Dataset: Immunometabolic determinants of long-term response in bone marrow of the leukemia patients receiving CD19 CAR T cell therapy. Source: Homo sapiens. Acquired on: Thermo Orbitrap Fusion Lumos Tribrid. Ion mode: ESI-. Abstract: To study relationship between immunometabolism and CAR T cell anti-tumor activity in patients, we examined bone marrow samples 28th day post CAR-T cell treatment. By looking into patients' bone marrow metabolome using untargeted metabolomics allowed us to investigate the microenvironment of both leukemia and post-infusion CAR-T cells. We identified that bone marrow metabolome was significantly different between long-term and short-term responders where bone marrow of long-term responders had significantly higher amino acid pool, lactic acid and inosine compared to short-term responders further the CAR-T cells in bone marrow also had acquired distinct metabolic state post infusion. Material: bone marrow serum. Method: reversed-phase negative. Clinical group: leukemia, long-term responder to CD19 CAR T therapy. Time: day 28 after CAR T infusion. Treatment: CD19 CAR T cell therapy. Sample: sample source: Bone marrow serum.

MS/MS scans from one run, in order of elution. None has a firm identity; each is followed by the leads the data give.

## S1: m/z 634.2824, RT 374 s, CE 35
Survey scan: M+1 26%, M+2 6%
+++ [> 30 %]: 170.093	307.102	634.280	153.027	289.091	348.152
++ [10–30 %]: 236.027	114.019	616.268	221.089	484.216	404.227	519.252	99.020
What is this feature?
Mass differences fit H2O to 616.268. No confident formula. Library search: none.

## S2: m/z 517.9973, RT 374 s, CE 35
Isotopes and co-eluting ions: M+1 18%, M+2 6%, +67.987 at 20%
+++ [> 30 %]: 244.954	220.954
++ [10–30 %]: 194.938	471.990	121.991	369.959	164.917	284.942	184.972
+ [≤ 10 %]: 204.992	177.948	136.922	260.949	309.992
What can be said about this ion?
Likely inorganic or metal-containing ion.

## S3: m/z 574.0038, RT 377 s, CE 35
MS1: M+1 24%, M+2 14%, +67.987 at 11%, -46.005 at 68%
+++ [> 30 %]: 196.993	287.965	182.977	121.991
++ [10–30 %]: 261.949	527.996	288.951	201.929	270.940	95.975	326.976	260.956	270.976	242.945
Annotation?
Likely inorganic or metal-containing ion.

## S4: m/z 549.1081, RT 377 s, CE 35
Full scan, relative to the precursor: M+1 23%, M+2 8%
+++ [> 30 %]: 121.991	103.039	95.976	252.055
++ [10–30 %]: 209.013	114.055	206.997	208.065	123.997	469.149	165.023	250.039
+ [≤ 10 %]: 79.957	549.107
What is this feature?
Mass differences fit SO3 to 469.149. No confident formula. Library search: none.

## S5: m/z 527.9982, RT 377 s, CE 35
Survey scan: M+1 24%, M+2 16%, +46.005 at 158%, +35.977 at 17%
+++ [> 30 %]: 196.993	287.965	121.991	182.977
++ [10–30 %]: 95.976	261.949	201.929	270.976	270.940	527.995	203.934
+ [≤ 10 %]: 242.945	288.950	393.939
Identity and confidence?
Likely inorganic or metal-containing ion.

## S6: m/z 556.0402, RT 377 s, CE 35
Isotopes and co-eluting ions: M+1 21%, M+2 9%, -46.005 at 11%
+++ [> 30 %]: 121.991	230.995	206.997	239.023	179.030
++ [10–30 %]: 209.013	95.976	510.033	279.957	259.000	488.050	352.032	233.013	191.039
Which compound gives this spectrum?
No confident formula. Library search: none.

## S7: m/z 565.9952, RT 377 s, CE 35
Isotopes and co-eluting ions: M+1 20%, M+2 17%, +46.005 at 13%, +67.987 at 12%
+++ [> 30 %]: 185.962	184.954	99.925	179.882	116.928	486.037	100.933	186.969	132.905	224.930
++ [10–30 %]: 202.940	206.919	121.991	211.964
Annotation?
Likely inorganic or metal-containing ion.

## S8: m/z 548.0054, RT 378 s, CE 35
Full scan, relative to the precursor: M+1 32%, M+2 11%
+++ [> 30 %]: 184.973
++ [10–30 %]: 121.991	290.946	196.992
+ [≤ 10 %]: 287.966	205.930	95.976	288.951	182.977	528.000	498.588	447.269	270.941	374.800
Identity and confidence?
Likely inorganic or metal-containing ion.

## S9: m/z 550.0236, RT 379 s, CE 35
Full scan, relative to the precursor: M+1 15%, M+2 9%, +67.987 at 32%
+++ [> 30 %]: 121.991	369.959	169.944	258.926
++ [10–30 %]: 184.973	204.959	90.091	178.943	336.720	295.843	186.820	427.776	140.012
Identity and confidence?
Likely inorganic or metal-containing ion.

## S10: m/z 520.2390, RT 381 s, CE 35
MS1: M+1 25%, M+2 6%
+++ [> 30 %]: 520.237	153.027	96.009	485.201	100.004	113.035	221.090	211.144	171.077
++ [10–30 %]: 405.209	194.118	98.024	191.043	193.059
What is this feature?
No confident formula. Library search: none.

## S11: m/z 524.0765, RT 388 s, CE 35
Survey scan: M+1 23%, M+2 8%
+++ [> 30 %]: 95.976	121.991 [C2H4NO3S-]	103.039 [C4H7O3-]
++ [10–30 %]: 372.097 [C13H18N5O6S-]	89.024 [C3H5O3-]	123.997	192.088
+ [≤ 10 %]: 149.046	286.060 [C9H12N5O4S-]	444.118 [C16H22N5O8S- (loss of SO3)]	79.957	226.076 [C8H12N5OS-]	354.087 [C13H16N5O5S-]	126.013
What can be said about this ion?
Best ion formula, uncertain: C16H22N5O11S2-.
Structure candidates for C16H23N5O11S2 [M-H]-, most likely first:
- CC(O)C(=O)Nc1nc(C(=NOC(C)(C)C(=O)O)C(=O)NC(C(=O)O)C(C)NS(=O)(=O)O)cs1 (in silico) 0.11
- not listed 0.89

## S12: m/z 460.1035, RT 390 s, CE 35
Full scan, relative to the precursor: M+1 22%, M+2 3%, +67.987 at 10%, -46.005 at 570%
+++ [> 30 %]: 198.022 [C8H8NO3S-]	294.054 [C12H12N3O4S-]	134.060 [C8H8NO-]
++ [10–30 %]: 116.050 [C8H6N-]	414.096 [C16H20N3O8S- (loss of CH2O2)]	156.012 [C6H6NO2S-]
+ [≤ 10 %]: 197.014	252.044 [C10H10N3O3S-]	147.056 [C8H7N2O-]	96.032	92.050 [C6H6N-]	82.029 [C4H4NO-]	159.994	187.074
Best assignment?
Best ion formula, uncertain: C17H22N3O10S-.

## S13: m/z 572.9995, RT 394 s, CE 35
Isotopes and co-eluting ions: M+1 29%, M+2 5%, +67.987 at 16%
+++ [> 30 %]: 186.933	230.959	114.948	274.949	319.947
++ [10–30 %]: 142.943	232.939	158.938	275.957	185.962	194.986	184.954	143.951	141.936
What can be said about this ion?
Likely inorganic or metal-containing ion.

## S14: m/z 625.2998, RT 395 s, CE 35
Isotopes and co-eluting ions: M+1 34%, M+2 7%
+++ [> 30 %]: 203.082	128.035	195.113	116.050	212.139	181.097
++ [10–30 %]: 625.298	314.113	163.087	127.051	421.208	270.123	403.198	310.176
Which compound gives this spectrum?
No confident formula. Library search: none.

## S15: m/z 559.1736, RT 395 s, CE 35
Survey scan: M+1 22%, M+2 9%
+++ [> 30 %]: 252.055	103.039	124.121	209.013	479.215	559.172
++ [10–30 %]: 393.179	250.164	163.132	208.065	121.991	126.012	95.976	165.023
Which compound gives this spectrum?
No confident formula. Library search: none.

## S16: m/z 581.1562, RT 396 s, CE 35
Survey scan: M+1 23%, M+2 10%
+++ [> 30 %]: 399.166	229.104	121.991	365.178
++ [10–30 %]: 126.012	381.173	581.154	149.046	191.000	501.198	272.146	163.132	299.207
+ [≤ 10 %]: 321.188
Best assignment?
Mass differences fit SO3 to 501.198. No confident formula. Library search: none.

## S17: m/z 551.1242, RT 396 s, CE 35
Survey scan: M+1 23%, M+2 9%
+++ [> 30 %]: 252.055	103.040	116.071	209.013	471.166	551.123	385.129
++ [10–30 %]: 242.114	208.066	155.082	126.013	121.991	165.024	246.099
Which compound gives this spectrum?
No confident formula. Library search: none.

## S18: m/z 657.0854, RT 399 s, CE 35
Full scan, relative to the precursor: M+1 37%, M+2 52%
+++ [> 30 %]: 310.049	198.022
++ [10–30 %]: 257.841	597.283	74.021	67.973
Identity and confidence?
Ranked ion formulas (unconfirmed): C29H25N2O12S2-, score 0.26. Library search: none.

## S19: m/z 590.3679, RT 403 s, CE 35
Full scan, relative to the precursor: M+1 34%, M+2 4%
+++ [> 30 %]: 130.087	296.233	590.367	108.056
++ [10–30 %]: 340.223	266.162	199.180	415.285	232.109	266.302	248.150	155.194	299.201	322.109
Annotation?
No confident formula. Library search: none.

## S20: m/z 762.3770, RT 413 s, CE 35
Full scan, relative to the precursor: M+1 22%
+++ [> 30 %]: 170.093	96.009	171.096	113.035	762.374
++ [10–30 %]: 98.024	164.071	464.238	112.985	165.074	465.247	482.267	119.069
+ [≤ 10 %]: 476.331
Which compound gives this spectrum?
No confident formula. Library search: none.

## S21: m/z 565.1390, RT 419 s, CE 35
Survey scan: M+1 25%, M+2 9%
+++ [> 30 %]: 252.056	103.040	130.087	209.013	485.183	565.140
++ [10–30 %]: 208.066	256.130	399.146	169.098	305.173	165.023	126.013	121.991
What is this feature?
No confident formula. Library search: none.

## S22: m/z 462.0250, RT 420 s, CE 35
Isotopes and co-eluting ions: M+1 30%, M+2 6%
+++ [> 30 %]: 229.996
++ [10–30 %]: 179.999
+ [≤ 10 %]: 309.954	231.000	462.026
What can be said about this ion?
No confident formula. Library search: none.

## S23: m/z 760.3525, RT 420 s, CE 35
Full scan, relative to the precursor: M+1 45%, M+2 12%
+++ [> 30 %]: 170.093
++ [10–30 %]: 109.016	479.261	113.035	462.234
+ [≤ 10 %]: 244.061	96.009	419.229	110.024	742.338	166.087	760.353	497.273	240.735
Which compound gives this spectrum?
No confident formula. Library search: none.

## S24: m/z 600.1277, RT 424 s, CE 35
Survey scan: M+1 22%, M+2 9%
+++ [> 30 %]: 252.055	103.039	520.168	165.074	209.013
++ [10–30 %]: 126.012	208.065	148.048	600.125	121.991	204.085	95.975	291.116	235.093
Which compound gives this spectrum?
Mass differences fit SO3 to 520.168. No confident formula. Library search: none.

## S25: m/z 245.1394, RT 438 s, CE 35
+++ [> 30 %]: 87.008 [C3H3O3-]	68.995
++ [10–30 %]: 59.013 [C2H3O2-]	91.022	74.990	180.989	57.034 [C3H5O-]	96.960	245.140 [precursor]	93.001	227.128 [C12H19O4- (loss of H2O)]	97.066 [C6H9O-]	44.998 [CHO2-]	107.050 [C7H7O-]
Annotation?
Best ion formula, uncertain: C12H21O5-. The spectrum may be mixed.

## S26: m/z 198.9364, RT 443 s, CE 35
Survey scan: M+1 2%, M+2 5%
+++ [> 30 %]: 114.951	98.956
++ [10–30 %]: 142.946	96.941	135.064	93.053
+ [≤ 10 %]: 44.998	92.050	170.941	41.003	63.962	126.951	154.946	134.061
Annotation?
Likely inorganic or metal-containing ion.

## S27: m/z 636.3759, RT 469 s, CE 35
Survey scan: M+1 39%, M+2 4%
+++ [> 30 %]: 113.024 [C5H5O3-]	85.029 [C4H5O2-]	75.008 [C2H3O3-]	71.013 [C3H3O2-]	551.284 [C29H43O10- (loss of C5H11N)]	87.008 [C3H3O3-]
++ [10–30 %]: 72.993 [C2HO3-]	577.300 [C31H45O10- (loss of C3H9N)]	95.014 [C5H3O2-]	116.011	193.034 [C6H9O7-]	361.236 [C22H33O4-]	115.003 [C4H3O4-]	471.311 [C32H41NO2-•]
Annotation?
Best ion formula, uncertain: C34H54NO10-.

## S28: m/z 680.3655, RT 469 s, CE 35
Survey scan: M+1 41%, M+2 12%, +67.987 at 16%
+++ [> 30 %]: 537.269 [C28H41O10-]	113.024 [C5H5O3-]	85.029 [C4H5O2-]	361.237 [C22H33O4-]	75.008 [C2H3O3-]
++ [10–30 %]: 71.013 [C3H3O2-]	551.287 [C32H41NO7-•]	72.993 [C2HO3-]
+ [≤ 10 %]: 87.008 [C3H3O3-]	116.928	175.024 [C6H7O6-]	324.341	453.220	124.983
Annotation?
Best ion formula, uncertain: C35H54NO12-.

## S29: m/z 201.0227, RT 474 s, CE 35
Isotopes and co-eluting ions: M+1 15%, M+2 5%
+++ [> 30 %]: 121.065 [C8H9O- (loss of SO3)]	79.957
+ [≤ 10 %]: 116.948	201.022 [precursor]	80.965	100.953
What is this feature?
Ion C8H9O4S-, likely [M-H]- of C8H10O4S; structure open. Likely class: Organic sulfuric acids and derivatives. This scan alone may not settle the call.
Structure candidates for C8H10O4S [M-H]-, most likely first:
- 4-ethylphenyl hydrogen sulfate, CCc1ccc(OS(=O)(=O)O)cc1 0.08
- 2,4-dimethylphenyl hydrogen sulfate, Cc1ccc(OS(=O)(=O)O)c(C)c1 0.07
- (3,4-dimethylphenyl) hydrogen sulfate, Cc1ccc(OS(=O)(=O)O)cc1C (in silico) 0.06
- 2,5-dimethylphenyl hydrogen sulfate, Cc1ccc(C)c(OS(=O)(=O)O)c1 0.04
- not listed 0.75
